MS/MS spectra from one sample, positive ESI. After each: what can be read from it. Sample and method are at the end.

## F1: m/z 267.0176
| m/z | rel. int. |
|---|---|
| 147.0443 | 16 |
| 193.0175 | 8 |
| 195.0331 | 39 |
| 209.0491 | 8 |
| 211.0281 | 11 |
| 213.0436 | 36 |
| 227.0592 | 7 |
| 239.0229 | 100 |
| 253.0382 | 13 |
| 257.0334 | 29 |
Reads as metal adduct ion. Confidence 0.65. Retention time: 444 s.

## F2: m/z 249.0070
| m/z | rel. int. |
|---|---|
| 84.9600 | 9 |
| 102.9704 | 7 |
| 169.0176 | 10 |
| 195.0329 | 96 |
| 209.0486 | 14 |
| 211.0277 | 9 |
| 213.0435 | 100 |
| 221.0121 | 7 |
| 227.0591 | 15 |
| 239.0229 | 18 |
Reads as metal adduct ion. Confidence 0.62. Retention time: 451 s.

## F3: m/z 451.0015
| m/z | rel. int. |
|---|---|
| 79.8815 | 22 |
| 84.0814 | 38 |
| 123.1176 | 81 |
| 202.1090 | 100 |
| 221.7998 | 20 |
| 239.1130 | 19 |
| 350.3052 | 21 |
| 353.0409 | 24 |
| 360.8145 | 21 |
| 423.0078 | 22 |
Precursor loses CO to 423.0078. Small ions: 84.0814 C5H10N+. Commonly read as 84.0814 (lysine or pipecolate immonium), though other structures fit. No formula scored well. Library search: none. Retention time: 455 s.

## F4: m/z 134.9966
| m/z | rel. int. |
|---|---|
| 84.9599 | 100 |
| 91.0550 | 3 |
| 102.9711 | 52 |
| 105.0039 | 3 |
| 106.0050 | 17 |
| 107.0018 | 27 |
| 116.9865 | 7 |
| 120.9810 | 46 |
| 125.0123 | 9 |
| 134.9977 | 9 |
Reads as calcium adduct ion (CaC2H7O4+). Confidence 0.91. Retention time: 440 s.

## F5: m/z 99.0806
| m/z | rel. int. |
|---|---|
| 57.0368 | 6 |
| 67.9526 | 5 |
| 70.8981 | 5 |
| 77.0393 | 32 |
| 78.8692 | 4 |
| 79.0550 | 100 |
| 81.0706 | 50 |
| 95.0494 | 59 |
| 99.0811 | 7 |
Ion C6H11O+, likely [M+H]+ of C6H10O; structure open. Retention time: 407 s.

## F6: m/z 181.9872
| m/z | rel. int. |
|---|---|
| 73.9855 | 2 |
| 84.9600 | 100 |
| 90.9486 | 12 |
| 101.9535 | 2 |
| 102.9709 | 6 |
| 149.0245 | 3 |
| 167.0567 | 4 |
Reads as inorganic or metal-containing ion. This scan alone may not settle the call. Confidence 0.78. Retention time: 408 s.

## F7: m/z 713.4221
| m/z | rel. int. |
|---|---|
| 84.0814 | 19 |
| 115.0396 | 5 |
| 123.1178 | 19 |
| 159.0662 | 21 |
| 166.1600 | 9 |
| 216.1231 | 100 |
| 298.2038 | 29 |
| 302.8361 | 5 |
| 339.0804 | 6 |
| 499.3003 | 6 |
Best ion formula, uncertain: C36H61N2O12+. Confidence 0.67. Retention time: 434 s.
Annotated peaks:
  298.2038 = C19H26N2O+•
  216.1231 = C10H18NO4+
  166.1600 = C11H20N+
  159.0662 = C7H11O4+
  123.1178 = C9H15+
  115.0396 = C5H7O3+
  84.0814 = C5H10N+

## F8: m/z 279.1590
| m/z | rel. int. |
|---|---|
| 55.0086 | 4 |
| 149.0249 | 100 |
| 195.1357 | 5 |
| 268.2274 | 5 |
Ion C16H23O4+, likely [M+H]+ of C16H22O4; structure open. Some main peaks are unassigned, so the spectrum may be mixed. Retention time: 344 s.

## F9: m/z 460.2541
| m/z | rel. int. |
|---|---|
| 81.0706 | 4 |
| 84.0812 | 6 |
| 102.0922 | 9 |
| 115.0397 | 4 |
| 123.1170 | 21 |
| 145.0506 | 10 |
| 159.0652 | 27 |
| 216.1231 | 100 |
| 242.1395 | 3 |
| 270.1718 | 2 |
Best ion formula, uncertain: C22H38NO9+. Confidence 0.75. Retention time: 391 s.
Annotated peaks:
  216.1231 = C10H18NO4+
  159.0652 = C7H11O4+
  145.0506 = C6H9O4+
  123.1170 = C9H15+
  102.0922 = C5H12NO+
  84.0812 = C5H10N+
  81.0706 = C6H9+

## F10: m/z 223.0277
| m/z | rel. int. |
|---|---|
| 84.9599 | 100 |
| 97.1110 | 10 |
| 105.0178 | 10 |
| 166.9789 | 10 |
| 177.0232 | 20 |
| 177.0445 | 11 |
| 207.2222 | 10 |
Reads as calcium adduct ion (CaC9H11O4+). Confidence 0.56. Retention time: 370 s.

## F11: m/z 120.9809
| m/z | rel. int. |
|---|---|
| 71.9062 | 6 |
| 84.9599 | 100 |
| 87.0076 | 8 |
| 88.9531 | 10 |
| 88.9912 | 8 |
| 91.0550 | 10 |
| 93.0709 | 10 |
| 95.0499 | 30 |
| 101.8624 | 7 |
Reads as inorganic or metal-containing ion. Confidence 0.80. Retention time: 357 s.

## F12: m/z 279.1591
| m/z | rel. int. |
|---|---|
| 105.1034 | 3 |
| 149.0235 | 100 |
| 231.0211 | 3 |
Ion C16H23O4+, likely [M+H]+ of C16H22O4; structure open. Likely class: Benzene and substituted derivatives. Confidence 0.80. Retention time: 393 s.
Annotated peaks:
  149.0235 = C8H5O3+
Ranked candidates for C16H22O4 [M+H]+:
  Dibutyl phthalate, CCCCOC(=O)c1ccccc1C(=O)OCCCC 0.30
  Octyl hydrogen phthalate, CCCCCCCCOC(=O)c1ccccc1C(=O)O 0.04
  Diisobutyl phthalate, CC(C)COC(=O)c1ccccc1C(=O)OCC(C)C 0.04
  none of these 0.62

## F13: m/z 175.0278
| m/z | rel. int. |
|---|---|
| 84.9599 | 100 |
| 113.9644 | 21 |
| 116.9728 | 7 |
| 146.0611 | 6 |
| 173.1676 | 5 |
Reads as inorganic or metal-containing ion. This scan alone may not settle the call. Confidence 0.78. Retention time: 379 s.

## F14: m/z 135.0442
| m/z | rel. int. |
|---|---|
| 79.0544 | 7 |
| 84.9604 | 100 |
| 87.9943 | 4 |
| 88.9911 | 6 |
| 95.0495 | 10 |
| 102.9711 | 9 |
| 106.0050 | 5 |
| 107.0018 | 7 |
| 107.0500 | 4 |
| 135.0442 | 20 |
Reads as calcium adduct ion (CaC2H11N2O2+). Confidence 0.84. Retention time: 424 s.

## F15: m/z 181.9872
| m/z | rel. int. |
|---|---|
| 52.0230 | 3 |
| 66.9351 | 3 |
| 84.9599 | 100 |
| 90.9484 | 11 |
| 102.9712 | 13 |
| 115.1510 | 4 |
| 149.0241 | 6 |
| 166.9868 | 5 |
Reads as inorganic or metal-containing ion. This scan alone may not settle the call. Confidence 0.78. Retention time: 381 s.

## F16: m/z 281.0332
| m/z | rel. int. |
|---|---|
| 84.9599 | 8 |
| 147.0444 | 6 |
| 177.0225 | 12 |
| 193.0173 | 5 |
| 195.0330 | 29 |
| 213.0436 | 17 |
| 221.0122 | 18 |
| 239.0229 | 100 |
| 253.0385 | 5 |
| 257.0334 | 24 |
Reads as calcium adduct ion (CaC11H13O6+). Confidence 0.61. Retention time: 442 s.

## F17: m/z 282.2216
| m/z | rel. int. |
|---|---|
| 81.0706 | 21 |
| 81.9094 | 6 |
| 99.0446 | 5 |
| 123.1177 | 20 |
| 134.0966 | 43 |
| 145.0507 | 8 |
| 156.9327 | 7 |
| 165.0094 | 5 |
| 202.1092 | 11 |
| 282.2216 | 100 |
Ion C20H28N+, likely [M+H]+ of C20H27N; structure open. This scan alone may not settle the call. Confidence 0.82. Retention time: 426 s.
Annotated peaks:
  282.2216 = C20H28N+ precursor
  134.0966 = C9H12N+
  123.1177 = C9H15+
  81.0706 = C6H9+
Ranked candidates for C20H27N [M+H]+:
  DBDPA, CC(C)(C)c1ccc(Nc2ccc(C(C)(C)C)cc2)cc1 0.16
  none of these 0.84

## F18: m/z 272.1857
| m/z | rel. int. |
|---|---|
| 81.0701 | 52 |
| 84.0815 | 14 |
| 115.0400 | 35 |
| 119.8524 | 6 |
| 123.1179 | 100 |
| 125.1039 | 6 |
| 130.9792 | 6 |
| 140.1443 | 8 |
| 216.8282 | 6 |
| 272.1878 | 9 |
Tentatively COC(=O)CCC(=O)OC1CC(C)(C)NC(C)(C)C1 or a related isomer (C14H25NO4, [M+H]+). Confidence 0.50. Retention time: 378 s.
Annotated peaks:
  272.1878 = C14H26NO4+ precursor
  140.1443 = C9H18N+
  123.1179 = C9H15+
  115.0400 = C5H7O3+
  84.0815 = C5H10N+
  81.0701 = C6H9+
Ranked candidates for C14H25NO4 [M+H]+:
  COC(=O)CCC(=O)OC1CC(C)(C)NC(C)(C)C1 0.38
  CC1(C)CC(OC(=O)CCCC(=O)O)CC(C)(C)N1 0.37
  none of these 0.25

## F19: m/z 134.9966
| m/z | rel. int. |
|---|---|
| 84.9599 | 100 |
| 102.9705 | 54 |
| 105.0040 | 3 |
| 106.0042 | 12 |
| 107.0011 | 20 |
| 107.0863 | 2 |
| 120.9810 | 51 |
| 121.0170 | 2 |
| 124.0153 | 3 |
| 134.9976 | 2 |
Reads as metal adduct ion. Confidence 0.83. Retention time: 338 s.

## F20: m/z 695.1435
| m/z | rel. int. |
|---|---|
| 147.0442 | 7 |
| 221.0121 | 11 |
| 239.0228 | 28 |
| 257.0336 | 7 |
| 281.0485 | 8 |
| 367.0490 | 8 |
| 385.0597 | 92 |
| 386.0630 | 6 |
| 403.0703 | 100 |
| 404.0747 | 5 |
Tentative formulas, best first: C34H31O14S+ (score 0.44, explains 98%). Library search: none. Retention time: 417 s.

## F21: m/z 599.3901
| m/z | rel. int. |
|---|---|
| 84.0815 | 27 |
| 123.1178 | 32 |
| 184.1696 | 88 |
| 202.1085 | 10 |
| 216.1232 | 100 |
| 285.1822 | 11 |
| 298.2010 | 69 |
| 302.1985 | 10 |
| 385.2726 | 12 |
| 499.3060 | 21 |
Best ion formula, uncertain: C31H55N2O9+. Confidence 0.67. Retention time: 344 s.
Annotated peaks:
  499.3060 = C30H43O6+
  298.2010 = C16H28NO4+
  285.1822 = C14H25N2O4+
  216.1232 = C10H18NO4+
  202.1085 = C9H16NO4+
  184.1696 = C11H22NO+
  123.1178 = C9H15+
  84.0815 = C5H10N+

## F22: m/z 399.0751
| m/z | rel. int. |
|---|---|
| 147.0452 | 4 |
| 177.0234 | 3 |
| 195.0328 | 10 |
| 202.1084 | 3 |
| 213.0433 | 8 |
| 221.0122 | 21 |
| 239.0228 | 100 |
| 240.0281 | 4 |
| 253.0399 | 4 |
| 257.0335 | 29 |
Tentative formulas, best first: C17H17ClFN2O6+ (score 0.16, explains 98%). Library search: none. Retention time: 443 s.

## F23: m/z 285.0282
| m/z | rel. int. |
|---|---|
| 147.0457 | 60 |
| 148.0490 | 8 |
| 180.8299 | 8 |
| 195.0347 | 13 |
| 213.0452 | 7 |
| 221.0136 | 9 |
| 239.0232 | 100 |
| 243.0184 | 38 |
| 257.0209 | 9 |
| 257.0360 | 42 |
Precursor loses C2H2O to 243.0184, CH2O2 to 239.0232. No formula scored well. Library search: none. Retention time: 444 s.

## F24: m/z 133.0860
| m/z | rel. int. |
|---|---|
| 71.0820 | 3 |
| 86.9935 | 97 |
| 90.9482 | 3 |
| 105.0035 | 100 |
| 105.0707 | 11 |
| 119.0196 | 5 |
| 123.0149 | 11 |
Best ion formula, uncertain: C6H13O3+. Some main peaks are unassigned, so the spectrum may be mixed. Retention time: 351 s.

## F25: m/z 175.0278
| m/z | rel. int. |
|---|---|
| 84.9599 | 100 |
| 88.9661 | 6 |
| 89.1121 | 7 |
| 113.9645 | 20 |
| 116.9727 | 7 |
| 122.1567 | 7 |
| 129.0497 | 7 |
Reads as inorganic or metal-containing ion. This scan alone may not settle the call. Confidence 0.78. Retention time: 406 s.

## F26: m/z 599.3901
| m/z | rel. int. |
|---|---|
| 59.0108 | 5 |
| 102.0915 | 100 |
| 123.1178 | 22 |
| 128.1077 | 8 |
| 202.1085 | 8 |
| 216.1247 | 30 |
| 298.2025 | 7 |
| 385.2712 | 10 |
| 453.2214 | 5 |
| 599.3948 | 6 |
Small ions: 128.1077 C7H14NO+, 102.0915 C5H12NO+. No formula scored well. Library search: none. Retention time: 366 s.

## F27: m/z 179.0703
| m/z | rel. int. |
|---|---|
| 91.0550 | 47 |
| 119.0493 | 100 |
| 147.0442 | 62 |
Tentatively Methyl 4-hydroxycinnamate, COC(=O)C=Cc1ccc(O)cc1 (C10H10O3, [M+H]+). Confidence 0.68. Retention time: 418 s.
Annotated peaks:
  147.0442 = C9H7O2+ (loss of CH4O)
  119.0493 = C8H7O+ (loss of C2H4O2)
  91.0550 = C7H7+ (loss of C3H4O3)
Ranked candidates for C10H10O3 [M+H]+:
  Methyl 4-hydroxycinnamate, COC(=O)C=Cc1ccc(O)cc1 0.68
  none of these 0.32

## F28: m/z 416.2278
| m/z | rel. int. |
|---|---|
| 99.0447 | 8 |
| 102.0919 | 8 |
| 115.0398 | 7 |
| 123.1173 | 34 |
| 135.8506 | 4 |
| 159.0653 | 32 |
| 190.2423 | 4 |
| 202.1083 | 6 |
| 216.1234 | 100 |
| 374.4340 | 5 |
Ion C20H34NO8+, likely [M+H]+ of C20H33NO8; structure open. Confidence 0.80. Retention time: 382 s.
Annotated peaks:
  216.1234 = C10H18NO4+
  202.1083 = C9H16NO4+
  159.0653 = C7H11O4+
  123.1173 = C9H15+
  115.0398 = C5H7O3+
  102.0919 = C5H12NO+
  99.0447 = C5H7O2+
Ranked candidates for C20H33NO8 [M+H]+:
  COC(=O)CCC(=O)OCCN1C(C)(C)CC(OC(=O)CCC(=O)O)CC1(C)C (in silico) 0.13
  none of these 0.87

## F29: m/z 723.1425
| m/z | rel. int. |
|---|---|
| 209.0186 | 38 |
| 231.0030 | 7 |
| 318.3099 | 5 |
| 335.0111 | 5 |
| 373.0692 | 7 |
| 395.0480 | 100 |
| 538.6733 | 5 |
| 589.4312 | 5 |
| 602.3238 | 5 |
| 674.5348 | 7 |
Tentative formulas, best first: C26H38NaO18P2+ (score 0.59, explains 67%). Top candidate: [M+Na]+ of C26H38O18P2. Under C26H38NaO18P2+: fragments: 231.0030 C6H9NaO6P+, 209.0186 C4H11NaO6P+. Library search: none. Retention time: 422 s.

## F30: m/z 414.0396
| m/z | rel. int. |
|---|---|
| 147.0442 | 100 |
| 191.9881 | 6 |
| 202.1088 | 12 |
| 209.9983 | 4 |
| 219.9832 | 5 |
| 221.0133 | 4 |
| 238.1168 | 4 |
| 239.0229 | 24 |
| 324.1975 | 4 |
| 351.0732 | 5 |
No formula scored well. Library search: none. Retention time: 448 s.

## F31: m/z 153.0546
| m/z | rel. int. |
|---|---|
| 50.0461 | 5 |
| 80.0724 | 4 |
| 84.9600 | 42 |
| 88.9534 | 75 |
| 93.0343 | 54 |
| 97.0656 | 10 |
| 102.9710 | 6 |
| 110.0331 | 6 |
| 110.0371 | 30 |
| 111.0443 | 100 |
Ion C8H9O3+, likely [M+H]+ of C8H8O3; structure open. Confidence 0.83. Retention time: 424 s.
Annotated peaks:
  111.0443 = C6H7O2+ (loss of C2H2O)
  110.0371 = C6H6O2+•
  97.0656 = C6H9O+ (loss of C2O2)
  93.0343 = C6H5O+ (loss of C2H4O2)
Ranked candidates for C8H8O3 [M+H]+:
  Vanillin, COc1cc(C=O)ccc1O 0.10
  Ortho-Vanillin, COc1cccc(C=O)c1O 0.05
  3',4'-Dihydroxyacetophenone, CC(=O)c1ccc(O)c(O)c1 0.04
  none of these 0.81

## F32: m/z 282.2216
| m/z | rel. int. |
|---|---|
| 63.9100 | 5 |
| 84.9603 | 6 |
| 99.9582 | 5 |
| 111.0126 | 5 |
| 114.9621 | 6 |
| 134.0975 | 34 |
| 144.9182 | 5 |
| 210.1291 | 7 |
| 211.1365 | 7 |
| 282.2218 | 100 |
Ion C20H28N+, likely [M+H]+ of C20H27N; structure open. This scan alone may not settle the call. Confidence 0.83. Retention time: 363 s.
Annotated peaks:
  282.2218 = C20H28N+ precursor
  211.1365 = C15H17N+•
  210.1291 = C15H16N+ (loss of C5H12)
  134.0975 = C9H12N+

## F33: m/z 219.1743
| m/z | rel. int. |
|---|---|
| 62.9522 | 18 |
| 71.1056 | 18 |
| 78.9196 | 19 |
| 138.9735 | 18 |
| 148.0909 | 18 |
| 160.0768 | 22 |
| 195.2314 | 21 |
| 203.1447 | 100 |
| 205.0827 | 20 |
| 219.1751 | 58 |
The ion is C15H23O+. This scan alone may not settle the call. Some main peaks are unassigned, so the spectrum may be mixed. Retention time: 361 s.

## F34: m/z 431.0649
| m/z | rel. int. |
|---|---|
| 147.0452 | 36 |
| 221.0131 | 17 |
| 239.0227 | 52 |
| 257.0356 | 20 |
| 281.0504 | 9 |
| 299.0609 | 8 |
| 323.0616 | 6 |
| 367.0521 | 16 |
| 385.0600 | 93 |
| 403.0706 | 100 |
Precursor loses CO to 403.0706, CH2O2 to 385.0600. No formula scored well. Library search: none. Retention time: 419 s.

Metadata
Mass spectrometer: Thermo Fusion
Sample: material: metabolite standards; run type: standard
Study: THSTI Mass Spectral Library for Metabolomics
